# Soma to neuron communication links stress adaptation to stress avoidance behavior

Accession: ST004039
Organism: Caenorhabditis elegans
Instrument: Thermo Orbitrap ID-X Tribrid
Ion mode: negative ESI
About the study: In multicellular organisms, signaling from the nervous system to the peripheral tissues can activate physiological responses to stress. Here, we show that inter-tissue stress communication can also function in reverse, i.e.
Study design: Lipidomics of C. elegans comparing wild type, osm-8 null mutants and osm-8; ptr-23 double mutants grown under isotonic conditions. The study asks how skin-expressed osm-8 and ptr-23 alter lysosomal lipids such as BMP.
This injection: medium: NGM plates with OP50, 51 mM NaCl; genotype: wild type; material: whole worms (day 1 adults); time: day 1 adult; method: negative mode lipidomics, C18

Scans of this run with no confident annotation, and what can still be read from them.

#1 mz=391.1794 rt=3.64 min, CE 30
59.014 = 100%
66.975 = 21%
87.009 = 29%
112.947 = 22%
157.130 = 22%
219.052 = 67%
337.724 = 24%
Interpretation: Not annotated.

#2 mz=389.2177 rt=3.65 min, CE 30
59.014 = 100% C2H3O2-
170.501 = 7%
227.438 = 6%
Interpretation: Ion formula probably C19H33O8-. A better scan would help confirm this.

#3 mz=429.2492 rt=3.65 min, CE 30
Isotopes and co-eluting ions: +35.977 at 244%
59.014 = 100% C2H3O2-
63.992 = 21%
68.996 = 20%
87.009 = 33% C3H3O3-
89.950 = 19%
241.153 = 18%
325.914 = 19%
Interpretation: Ion formula probably C22H37O8-. A better scan would help confirm this.

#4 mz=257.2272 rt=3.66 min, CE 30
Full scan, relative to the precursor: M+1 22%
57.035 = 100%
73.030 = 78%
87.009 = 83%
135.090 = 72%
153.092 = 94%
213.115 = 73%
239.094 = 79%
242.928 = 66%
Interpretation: Ion formula probably C19H29-. May be an in-source fragment.

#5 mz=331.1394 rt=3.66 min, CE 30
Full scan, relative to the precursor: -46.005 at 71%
59.014 = 100% C2H3O2-
61.390 = 11%
83.067 = 10%
101.560 = 12%
271.118 = 18% C13H19O6-
293.568 = 12%
Interpretation: Ion formula C15H23O8-; adduct and structure open.

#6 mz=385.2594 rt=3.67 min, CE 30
59.014 = 100% C2H3O2-
115.075 = 30%
137.097 = 27% C9H13O-
345.997 = 33%
Interpretation: Ion formula C21H37O6-; adduct and structure open. A better scan would help confirm this. The spectrum may be mixed.

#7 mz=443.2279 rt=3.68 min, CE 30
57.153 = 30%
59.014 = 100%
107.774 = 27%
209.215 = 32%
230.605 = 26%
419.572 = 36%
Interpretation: Ion formula probably C22H35O9-. Another ion of the same compound would help confirm this. Much of the strong signal is not assigned to this ion.

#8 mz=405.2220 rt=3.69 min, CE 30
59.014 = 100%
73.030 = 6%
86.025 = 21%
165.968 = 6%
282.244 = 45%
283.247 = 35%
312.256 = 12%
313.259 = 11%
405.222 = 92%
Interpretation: Not annotated. The spectrum may be mixed.
